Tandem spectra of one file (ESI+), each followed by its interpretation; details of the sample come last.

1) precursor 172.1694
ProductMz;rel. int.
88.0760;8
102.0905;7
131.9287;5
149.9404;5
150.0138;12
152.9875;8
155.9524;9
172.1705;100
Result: C10H22NO+; most likely C10H21NO as [M+H]+. No structure assigned. RT = 286 s

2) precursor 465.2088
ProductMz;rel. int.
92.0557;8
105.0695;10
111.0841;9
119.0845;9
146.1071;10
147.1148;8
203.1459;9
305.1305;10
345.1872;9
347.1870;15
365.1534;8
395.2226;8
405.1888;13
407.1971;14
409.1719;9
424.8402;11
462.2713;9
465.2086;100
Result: Ion formula probably C22H34NaO9+. This scan alone may not settle the call. RT = 286 s

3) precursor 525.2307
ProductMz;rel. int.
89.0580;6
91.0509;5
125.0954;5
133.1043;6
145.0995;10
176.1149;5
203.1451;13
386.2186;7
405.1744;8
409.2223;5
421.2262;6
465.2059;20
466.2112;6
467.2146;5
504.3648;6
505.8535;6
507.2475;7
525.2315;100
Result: Ion formula probably C24H38NaO11+. RT = 287 s

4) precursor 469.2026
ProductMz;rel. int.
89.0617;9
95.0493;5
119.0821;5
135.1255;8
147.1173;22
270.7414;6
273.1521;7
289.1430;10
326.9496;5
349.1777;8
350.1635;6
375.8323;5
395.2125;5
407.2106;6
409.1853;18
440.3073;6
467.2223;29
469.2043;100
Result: Ion formula probably C21H34NaO10+. This scan alone may not settle the call. RT = 289 s

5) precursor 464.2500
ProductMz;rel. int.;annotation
91.0547;17;C7H7+
105.0706;20;C8H9+
119.0859;13;C9H11+
126.0960;12;
143.0508;9;
147.1173;100;C11H15+
148.1205;15;
169.1194;8;
208.1426;11;
263.1692;8;
267.1469;9;
279.1279;8;
287.1134;8;C13H19O7+
336.3563;9;
387.2041;77;
391.1450;9;
399.1525;9;
441.1346;21;
Result: Ion formula probably C21H38NO10+. This scan alone may not settle the call. Confidence 0.81. RT = 290 s

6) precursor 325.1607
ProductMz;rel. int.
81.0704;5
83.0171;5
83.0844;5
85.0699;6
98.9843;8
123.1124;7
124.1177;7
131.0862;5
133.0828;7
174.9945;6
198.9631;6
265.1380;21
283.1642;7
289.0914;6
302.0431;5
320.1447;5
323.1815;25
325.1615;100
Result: Ion formula probably C15H26NaO6+. This scan alone may not settle the call. RT = 294 s

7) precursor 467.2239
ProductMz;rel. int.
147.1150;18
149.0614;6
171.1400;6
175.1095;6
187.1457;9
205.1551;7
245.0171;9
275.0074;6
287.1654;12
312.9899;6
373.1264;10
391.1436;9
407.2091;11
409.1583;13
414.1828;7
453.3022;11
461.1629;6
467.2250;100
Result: Ion formula probably C22H36NaO9+. This scan alone may not settle the call. RT = 294 s

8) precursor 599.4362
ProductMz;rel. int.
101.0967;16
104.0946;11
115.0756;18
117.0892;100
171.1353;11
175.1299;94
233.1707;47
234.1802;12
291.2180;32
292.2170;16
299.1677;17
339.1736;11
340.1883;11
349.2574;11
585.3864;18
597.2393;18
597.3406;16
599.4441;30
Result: Ion formula probably C30H63O11+. Some main peaks are unassigned, so the spectrum may be mixed. RT = 298 s

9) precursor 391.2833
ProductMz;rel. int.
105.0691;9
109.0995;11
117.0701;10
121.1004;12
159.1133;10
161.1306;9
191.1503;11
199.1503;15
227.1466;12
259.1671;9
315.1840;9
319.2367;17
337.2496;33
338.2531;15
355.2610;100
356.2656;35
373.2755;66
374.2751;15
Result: Composition C24H39O4+; not identified further. This scan alone may not settle the call. RT = 299 s

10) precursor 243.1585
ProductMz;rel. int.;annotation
81.0703;55;C6H9+
95.0853;7;C7H11+
105.0388;10;
105.0666;8;
121.1000;8;C9H13+
123.1155;100;C9H15+
134.1023;9;
139.9579;5;
141.0786;9;
157.1060;8;
164.1553;7;
177.9670;6;
181.1011;9;
183.1385;6;C11H19O2+
201.2049;6;
217.0813;5;
Result: C13H23O4+; most likely C13H22O4 as [M+H]+. No structure assigned. Confidence 0.88. RT = 300 s

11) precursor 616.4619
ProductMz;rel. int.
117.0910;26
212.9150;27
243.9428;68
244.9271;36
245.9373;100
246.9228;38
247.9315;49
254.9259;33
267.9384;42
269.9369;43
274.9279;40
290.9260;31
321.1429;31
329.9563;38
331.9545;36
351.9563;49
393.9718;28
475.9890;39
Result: Ion formula probably C30H66NO11+. This scan alone may not settle the call. Some main peaks are unassigned, so the spectrum may be mixed. RT = 300 s

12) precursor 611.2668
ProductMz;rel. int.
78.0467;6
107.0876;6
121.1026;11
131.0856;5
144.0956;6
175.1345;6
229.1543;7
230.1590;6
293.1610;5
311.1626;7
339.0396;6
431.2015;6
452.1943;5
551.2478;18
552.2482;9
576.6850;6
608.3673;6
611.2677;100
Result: Ion formula probably C28H44NaO13+. This scan alone may not settle the call. RT = 301 s

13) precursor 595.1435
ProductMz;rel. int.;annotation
149.0239;37;C8H5O3+
193.0486;100;C10H9O4+
194.0529;11;
211.0595;4;C10H11O5+
237.0751;52;C12H13O5+
238.0760;9;
297.0376;5;C16H9O6+
323.1980;3;
359.0775;10;C18H15O8+
385.0930;41;C20H17O8+
386.0982;17;
387.1009;6;
429.1148;23;C22H21O9+
430.1223;7;
534.1140;5;
577.1329;40;C30H25O12+
578.1368;18;
579.1506;5;
Result: [M+H]+ of C30H26O13; best candidate, uncertain: O=C(O)c1ccc(C(=O)OCCOC(=O)c2ccc(C(=O)OCCOC(=O)c3ccc(C(=O)OCCO)cc3)cc2)cc1. Confidence 0.59. RT = 302 s.
Candidates for C30H26O13 [M+H]+, with the chance of each: O=C(O)c1ccc(C(=O)OCCOC(=O)c2ccc(C(=O)OCCOC(=O)c3ccc(C(=O)OCCO)cc3)cc2)cc1 59%; none of these 41%

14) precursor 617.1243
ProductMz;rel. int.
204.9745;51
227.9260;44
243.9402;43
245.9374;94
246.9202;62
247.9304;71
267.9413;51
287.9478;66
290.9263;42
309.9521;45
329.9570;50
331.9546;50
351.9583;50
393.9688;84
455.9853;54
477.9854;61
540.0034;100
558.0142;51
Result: Composition C30H26NaO13+; not identified further. Another ion of the same compound would help confirm this. Some main peaks are unassigned, so the spectrum may be mixed. RT = 302 s

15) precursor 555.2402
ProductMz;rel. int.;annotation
117.0684;8;
131.0826;5;
145.1012;6;C11H13+
173.1325;41;C13H17+
174.1298;4;
213.1625;3;C16H21+
233.1495;3;C13H22NaO2+
375.1813;3;
391.2998;3;
433.2184;5;
435.1980;6;
435.2412;3;
493.2289;6;C22H37O12+
494.2382;4;
495.2350;4;
553.2216;5;
553.2627;27;
555.2413;100;C25H40NaO12+ (precursor)
Result: Ion formula probably C25H40NaO12+. Another ion of the same compound would help confirm this. Confidence 0.66. RT = 304 s

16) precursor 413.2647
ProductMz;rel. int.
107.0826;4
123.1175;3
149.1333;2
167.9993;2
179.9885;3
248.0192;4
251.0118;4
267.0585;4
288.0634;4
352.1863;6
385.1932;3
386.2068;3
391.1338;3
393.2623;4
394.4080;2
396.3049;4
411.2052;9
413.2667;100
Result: Ion formula probably C24H38NaO4+. This scan alone may not settle the call. RT = 304 s

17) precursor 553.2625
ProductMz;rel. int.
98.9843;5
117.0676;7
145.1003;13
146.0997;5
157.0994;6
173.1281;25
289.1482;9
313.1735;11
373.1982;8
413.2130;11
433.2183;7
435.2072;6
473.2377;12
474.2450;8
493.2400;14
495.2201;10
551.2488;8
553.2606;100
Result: Ion formula probably C26H42NaO11+. RT = 305 s

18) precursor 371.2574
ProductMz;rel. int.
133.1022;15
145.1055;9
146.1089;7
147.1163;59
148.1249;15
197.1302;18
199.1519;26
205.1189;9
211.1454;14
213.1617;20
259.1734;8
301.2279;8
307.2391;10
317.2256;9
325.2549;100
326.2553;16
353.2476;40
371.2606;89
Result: Neutral losses: H2O to 353.2476. Low-mass fragments fit 147.1163 C11H15+. RT = 306 s

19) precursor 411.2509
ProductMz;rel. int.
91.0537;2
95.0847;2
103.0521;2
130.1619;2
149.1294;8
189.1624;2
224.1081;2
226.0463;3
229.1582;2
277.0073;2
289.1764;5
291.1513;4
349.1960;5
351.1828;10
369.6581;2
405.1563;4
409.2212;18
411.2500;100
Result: Ion formula probably C24H36NaO4+. This scan alone may not settle the call. RT = 307 s

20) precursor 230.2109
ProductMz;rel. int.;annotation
125.0749;6;
168.1116;6;
184.2100;5;
202.2160;28;C12H28NO+
211.1413;4;
212.2008;15;C13H26NO+
212.2357;4;
230.2121;100;C13H28NO2+ (precursor)
Result: C13H28NO2+; most likely C13H27NO2 as [M+H]+. No structure assigned. This scan alone may not settle the call. Confidence 0.80. RT = 308 s

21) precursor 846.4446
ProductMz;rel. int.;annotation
119.0861;67;C9H11+
123.1158;8;C9H15+
135.0818;18;
147.0653;6;C6H11O4+
281.1397;27;C18H19NO2+•
295.1244;6;
357.1508;9;
368.0988;7;C16H18NO9+
415.2116;100;C24H31O6+
416.2198;24;C27H30NO3+
417.2102;7;C20H33O9+
432.2434;56;C17H38NO11+
433.2466;10;
437.1878;34;C33H25O+
438.1995;11;C33H26O+•
456.8951;6;
533.3392;9;C38H45O2+
818.7184;7;
Result: Ion formula probably C48H64NO12+. Another ion of the same compound would help confirm this. Confidence 0.71. RT = 310 s

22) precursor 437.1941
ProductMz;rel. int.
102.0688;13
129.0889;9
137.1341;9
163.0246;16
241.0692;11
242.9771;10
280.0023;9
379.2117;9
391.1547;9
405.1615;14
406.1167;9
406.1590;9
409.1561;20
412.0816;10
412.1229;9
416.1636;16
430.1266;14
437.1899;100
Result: Ion formula probably C24H30NaO6+. This scan alone may not settle the call. RT = 311 s

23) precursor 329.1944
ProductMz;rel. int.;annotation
79.0511;7;
80.0576;4;
83.0843;4;C6H11+
93.0457;7;
93.0703;19;C7H9+
94.0732;4;
96.0875;4;
107.0663;4;
107.0835;30;
121.0983;14;
137.0950;4;
149.1322;100;C11H17+
150.1360;16;
158.1037;4;
167.1509;5;
193.1661;4;
197.0965;4;C14H13O+
327.2342;7;
Result: C17H29O6+; most likely C17H28O6 as [M+H]+. No structure assigned. This scan alone may not settle the call. Confidence 0.88. RT = 314 s

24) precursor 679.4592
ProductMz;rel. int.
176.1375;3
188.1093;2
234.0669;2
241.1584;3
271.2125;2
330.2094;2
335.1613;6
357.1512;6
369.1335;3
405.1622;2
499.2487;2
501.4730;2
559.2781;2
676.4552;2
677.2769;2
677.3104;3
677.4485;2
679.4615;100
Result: Ion formula probably C33H68NaO12+. Another ion of the same compound would help confirm this. RT = 314 s

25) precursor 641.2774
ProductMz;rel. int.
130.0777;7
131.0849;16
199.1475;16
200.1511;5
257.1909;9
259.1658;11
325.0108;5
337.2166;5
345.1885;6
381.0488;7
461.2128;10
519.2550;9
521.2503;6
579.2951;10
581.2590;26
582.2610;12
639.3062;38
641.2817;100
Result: Neutral losses: C6H12O6 to 461.2128. Low-mass fragments fit 131.0849 C10H11+. RT = 315 s

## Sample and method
Sample origin: Homo sapiens
Mass spectrometer: maXis
Study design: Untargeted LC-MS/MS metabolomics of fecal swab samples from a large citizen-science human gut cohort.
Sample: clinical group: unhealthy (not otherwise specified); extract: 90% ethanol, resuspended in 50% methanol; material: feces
Study: AmericanGut3K dataset
